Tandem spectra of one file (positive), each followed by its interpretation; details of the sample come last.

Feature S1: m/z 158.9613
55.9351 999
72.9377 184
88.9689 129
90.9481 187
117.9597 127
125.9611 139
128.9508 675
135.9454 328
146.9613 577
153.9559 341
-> Likely inorganic or metal-containing ion. Elutes at 6.8 min.

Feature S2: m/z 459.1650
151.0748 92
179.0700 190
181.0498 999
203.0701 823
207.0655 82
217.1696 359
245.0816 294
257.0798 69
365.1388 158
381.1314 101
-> Tentative composition C24H27O9+. Elutes at 7.1 min.
Peak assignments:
151.0748 C9H11O2+
179.0700 C10H11O3+
181.0498 C9H9O4+
203.0701 C12H11O3+
207.0655 C11H11O4+
245.0816 C14H13O4+
365.1388 C22H21O5+

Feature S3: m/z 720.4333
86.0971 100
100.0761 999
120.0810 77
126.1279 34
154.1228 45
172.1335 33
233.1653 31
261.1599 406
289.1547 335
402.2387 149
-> Likely Carfilzomib, CC(C)CC(NC(=O)C(CCc1ccccc1)NC(=O)CN1CCOCC1)C(=O)NC(Cc1ccccc1)C(=O)NC(CC(C)C)C(=O)C1(C)CO1 or a close isomer (C40H57N5O7, [M+H]+). Class: Polypeptides. Elutes at 7.2 min.
Possible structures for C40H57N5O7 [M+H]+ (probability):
Carfilzomib, CC(C)CC(NC(=O)C(CCc1ccccc1)NC(=O)CN1CCOCC1)C(=O)NC(Cc1ccccc1)C(=O)NC(CC(C)C)C(=O)C1(C)CO1 (80%)
not listed (20%)
Peak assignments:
86.0971 C5H12N+
100.0761 C5H10NO+
120.0810 C8H10N+
154.1228 C9H16NO+
261.1599 C15H21N2O2+
289.1547 C16H21N2O3+
402.2387 C22H32N3O4+

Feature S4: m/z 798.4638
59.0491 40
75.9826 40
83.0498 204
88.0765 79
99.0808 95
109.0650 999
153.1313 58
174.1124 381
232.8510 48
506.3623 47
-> [M+H]+ of C41H67NO14; a weak lead is CCC(=O)OC1CC(=O)OC(C)CC=CC=CC(O)C(C)CC(CC=O)C(OC2OC(C)C(OC3CC(C)(O)C(OC(=O)CC)C(C)O3)C(N(C)C)C2O)C1C or something close to it. Elutes at 7.4 min.
Peak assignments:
59.0491 C3H7O+
83.0498 C5H7O+
88.0765 C4H10NO+
99.0808 C6H11O+
109.0650 C7H9O+
174.1124 C8H16NO3+

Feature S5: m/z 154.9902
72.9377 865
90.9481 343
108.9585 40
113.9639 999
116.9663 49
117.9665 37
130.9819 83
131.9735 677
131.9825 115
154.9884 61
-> Likely inorganic or metal-containing ion. Elutes at 7.5 min.

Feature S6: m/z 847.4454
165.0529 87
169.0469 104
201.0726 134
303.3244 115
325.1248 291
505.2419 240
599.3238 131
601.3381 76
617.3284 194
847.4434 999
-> Composition C43H68NaO15+; not identified further. Class: Organooxygen compounds. Elutes at 7.5 min.
Peak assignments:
165.0529 C7H10NaO3+
169.0469 C6H10NaO4+
201.0726 C7H14NaO5+
505.2419 C25H38NaO9+
601.3381 C34H49O9+
617.3284 C32H50NaO10+
847.4434 C43H68NaO15+ precursor

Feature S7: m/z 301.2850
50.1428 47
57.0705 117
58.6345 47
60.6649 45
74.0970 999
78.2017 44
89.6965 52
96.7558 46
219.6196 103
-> Tentative composition C17H37N2O2+. Elutes at 7.6 min.
Peak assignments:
57.0705 C4H9+
74.0970 C4H12N+

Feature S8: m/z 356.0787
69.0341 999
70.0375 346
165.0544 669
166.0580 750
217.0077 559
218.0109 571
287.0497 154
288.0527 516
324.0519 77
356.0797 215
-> Likely metal adduct ion. Elutes at 7.7 min.

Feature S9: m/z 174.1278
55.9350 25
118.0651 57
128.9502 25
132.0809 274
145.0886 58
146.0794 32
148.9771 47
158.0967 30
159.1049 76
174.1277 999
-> Likely 2,2,4-Trimethyl-1,2-dihydroquinoline, CC1=CC(C)(C)Nc2ccccc21 (C12H15N, [M+H]+). Class: Quinolines and derivatives. Elutes at 7.8 min.
Possible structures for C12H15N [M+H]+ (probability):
2,2,4-Trimethyl-1,2-dihydroquinoline, CC1=CC(C)(C)Nc2ccccc21 (88%)
not listed (12%)
Peak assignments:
118.0651 C8H8N+
132.0809 C9H10N+
145.0886 C10H11N+•
158.0967 C11H12N+
159.1049 C11H13N+•
174.1277 C12H16N+ precursor

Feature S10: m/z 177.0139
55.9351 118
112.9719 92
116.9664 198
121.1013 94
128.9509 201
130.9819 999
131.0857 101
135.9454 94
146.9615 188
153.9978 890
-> Likely inorganic or metal-containing ion. Elutes at 7.8 min.

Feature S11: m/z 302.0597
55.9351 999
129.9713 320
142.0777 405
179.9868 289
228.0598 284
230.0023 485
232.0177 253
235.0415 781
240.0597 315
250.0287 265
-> Likely iron adduct ion: FeC15H18O3+. Elutes at 7.9 min.

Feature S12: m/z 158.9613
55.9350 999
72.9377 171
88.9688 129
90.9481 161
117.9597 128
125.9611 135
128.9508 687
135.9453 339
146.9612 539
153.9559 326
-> Likely inorganic or metal-containing ion. Elutes at 7.9 min.

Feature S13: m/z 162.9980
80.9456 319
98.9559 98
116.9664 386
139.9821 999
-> Likely inorganic or metal-containing ion. Elutes at 7.9 min.

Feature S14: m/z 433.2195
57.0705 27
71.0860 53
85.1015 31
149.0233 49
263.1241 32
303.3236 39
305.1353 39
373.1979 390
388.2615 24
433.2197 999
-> Tentatively Forskolin, C=CC1(C)CC(=O)C2(O)C(C)(O1)C(OC(C)=O)C(O)C1C(C)(C)CCC(O)C12C (C22H34O7, [M+Na]+). Class: Prenol lipids. Elutes at 8.0 min.
Possible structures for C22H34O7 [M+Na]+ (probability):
Forskolin, C=CC1(C)CC(=O)C2(O)C(C)(O1)C(OC(C)=O)C(O)C1C(C)(C)CCC(O)C12C (65%)
Isoforskolin, C=CC1(C)CC(=O)C2(O)C(C)(O1)C(O)C(OC(C)=O)C1C(C)(C)CCC(O)C12C (15%)
not listed (20%)
Peak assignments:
57.0705 C4H9+
71.0860 C5H11+
85.1015 C6H13+
149.0233 C8H5O3+
305.1353 C15H22NaO5+
373.1979 C20H30NaO5+
433.2197 C22H34NaO7+ precursor

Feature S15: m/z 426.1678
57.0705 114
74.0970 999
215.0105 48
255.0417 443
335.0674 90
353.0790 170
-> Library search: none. Candidate ion formulas, none certain: C20H29NO7P+ (score 0.26, explains 74%). By mass alone: 74.0970 C4H12N+. Elutes at 8.1 min.

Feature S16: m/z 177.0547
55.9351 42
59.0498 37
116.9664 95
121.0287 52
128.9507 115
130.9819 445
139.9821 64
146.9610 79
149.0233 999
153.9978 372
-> Tentatively Monoethyl phthalate, CCOC(=O)c1ccccc1C(=O)O (C10H10O4, [M+H-H2O]+). Elutes at 8.2 min.
Possible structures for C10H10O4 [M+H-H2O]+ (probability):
Monoethyl phthalate, CCOC(=O)c1ccccc1C(=O)O (61%)
not listed (39%)
Peak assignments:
121.0287 C7H5O2+
149.0233 C8H5O3+

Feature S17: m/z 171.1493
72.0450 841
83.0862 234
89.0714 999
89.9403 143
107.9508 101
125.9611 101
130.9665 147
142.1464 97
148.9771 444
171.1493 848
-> Ion C9H19N2O+, likely [M+H]+ of C9H18N2O; structure open. Elutes at 8.3 min.
Possible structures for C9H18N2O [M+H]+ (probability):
3-Cyclohexyl-1,1-dimethylurea, CN(C)C(=O)NC1CCCCC1 (49%)
not listed (51%)
Peak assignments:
72.0450 C3H6NO+
83.0862 C6H11+
89.0714 C3H9N2O+
171.1493 C9H19N2O+ precursor

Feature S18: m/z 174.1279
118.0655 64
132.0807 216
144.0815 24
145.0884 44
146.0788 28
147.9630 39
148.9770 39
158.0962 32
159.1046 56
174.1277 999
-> Likely 2,2,4-Trimethyl-1,2-dihydroquinoline, CC1=CC(C)(C)Nc2ccccc21 (C12H15N, [M+H]+). Class: Quinolines and derivatives. Elutes at 8.3 min.
Possible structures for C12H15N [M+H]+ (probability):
2,2,4-Trimethyl-1,2-dihydroquinoline, CC1=CC(C)(C)Nc2ccccc21 (89%)
not listed (11%)
Peak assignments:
118.0655 C8H8N+
132.0807 C9H10N+
144.0815 C10H10N+
145.0884 C10H11N+•
158.0962 C11H12N+
159.1046 C11H13N+•
174.1277 C12H16N+ precursor

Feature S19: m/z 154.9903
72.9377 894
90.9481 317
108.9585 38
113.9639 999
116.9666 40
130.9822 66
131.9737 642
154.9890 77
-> Likely inorganic or metal-containing ion. Elutes at 8.3 min.

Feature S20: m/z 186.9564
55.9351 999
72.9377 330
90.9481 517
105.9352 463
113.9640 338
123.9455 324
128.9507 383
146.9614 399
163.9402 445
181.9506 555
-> Likely inorganic or metal-containing ion. Elutes at 8.5 min.

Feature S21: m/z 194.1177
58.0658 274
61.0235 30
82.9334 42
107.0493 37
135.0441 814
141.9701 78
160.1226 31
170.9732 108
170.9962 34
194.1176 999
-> Tentative composition C11H16NO2+. The call may need more than this one scan. Elutes at 8.5 min.
Peak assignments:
58.0658 C3H8N+
107.0493 C7H7O+
135.0441 C8H7O2+
194.1176 C11H16NO2+ precursor

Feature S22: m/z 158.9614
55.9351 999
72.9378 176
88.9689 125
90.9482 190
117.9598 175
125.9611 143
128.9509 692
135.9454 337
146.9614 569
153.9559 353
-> Likely inorganic or metal-containing ion. Elutes at 8.8 min.

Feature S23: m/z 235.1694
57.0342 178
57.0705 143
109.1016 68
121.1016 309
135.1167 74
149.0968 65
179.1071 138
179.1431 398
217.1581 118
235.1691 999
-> Ion C15H23O2+, likely [M+H]+ of C15H22O2; structure open. Elutes at 8.9 min.
Peak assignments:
57.0342 C3H5O+
57.0705 C4H9+
109.1016 C8H13+
121.1016 C9H13+
135.1167 C10H15+
149.0968 C10H13O+
179.1071 C11H15O2+
179.1431 C12H19O+
217.1581 C15H21O+
235.1691 C15H23O2+ precursor

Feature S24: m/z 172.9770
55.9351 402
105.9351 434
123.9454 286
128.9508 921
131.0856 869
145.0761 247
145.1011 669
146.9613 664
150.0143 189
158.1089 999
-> Likely iron adduct ion: FeC4H7NO3+. Elutes at 9.2 min.

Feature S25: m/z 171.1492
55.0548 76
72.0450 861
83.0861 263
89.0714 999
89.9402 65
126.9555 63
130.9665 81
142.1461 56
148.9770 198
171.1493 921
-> Ion C9H19N2O+, likely [M+H]+ of C9H18N2O; structure open. Elutes at 9.3 min.
Possible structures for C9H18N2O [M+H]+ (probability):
3-Cyclohexyl-1,1-dimethylurea, CN(C)C(=O)NC1CCCCC1 (14%)
not listed (86%)
Peak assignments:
55.0548 C4H7+
72.0450 C3H6NO+
83.0861 C6H11+
89.0714 C3H9N2O+
171.1493 C9H19N2O+ precursor

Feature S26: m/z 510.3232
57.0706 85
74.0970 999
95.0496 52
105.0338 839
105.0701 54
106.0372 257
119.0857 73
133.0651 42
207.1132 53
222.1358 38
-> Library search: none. No formula scored well. By mass alone: 119.0857 C9H11+, 105.0701 C8H9+, 95.0496 C6H7O+. Elutes at 9.4 min.

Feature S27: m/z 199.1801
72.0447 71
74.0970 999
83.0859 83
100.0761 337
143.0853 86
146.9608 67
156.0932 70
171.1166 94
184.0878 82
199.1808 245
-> Ion C11H23N2O+, likely [M+H]+ of C11H22N2O; structure open. Elutes at 9.4 min.
Possible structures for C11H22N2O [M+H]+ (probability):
3-cyclohexyl-1,1-diethylurea, CCN(CC)C(=O)NC1CCCCC1 (16%)
not listed (84%)
Peak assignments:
72.0447 C3H6NO+
74.0970 C4H12N+
83.0859 C6H11+
100.0761 C5H10NO+
199.1808 C11H23N2O+ precursor

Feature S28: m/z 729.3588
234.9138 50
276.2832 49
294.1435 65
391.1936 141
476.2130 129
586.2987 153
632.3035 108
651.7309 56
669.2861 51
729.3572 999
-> Ion C37H50N6NaO8+, likely [M+Na]+ of C37H50N6O8; structure open. Elutes at 9.5 min.
Possible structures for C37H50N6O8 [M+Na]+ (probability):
CCCC=CC=CC(=O)NC(Cc1ccccc1)C(=O)NC1COC(=O)C2CCCN2C(=O)C(C)NC(=O)C(C)N(C)C(=O)C2CCCN2C1=O (in silico) (14%)
not listed (86%)
Peak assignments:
294.1435 C12H21N3NaO4+
391.1936 C14H27N6O7+
729.3572 C37H50N6NaO8+ precursor

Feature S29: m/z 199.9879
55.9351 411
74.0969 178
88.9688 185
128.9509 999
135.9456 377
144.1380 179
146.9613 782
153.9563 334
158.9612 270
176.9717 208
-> Likely inorganic or metal-containing ion. Elutes at 9.5 min.

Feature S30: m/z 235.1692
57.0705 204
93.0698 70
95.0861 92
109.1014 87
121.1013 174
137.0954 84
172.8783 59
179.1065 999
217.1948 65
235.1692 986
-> [M+H]+ of C15H22O2; a weak lead is 3,5-Ditert-butyl-4-hydroxybenzaldehyde, CC(C)(C)c1cc(C=O)cc(C(C)(C)C)c1O or something close to it. Elutes at 9.5 min.
Possible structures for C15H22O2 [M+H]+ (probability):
3,5-Ditert-butyl-4-hydroxybenzaldehyde, CC(C)(C)c1cc(C=O)cc(C(C)(C)C)c1O (41%)
3,5-Di-tert-butylsalicylaldehyde, CC(C)(C)c1cc(C=O)c(O)c(C(C)(C)C)c1 (6%)
not listed (53%)
Peak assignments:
57.0705 C4H9+
93.0698 C7H9+
95.0861 C7H11+
109.1014 C8H13+
121.1013 C9H13+
137.0954 C9H13O+
179.1065 C11H15O2+
235.1692 C15H23O2+ precursor

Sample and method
Acquired on: Q Exactive HF
Preparation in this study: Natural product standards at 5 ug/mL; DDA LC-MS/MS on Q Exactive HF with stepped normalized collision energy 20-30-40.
Run type: standard
Dose: 5 ug/mL
Method: DDA, stepped NCE 20-30-40, Q Exactive HF
Material: natural product standards
Dataset: CMFI Mass Spec Seminar Test Data
Repository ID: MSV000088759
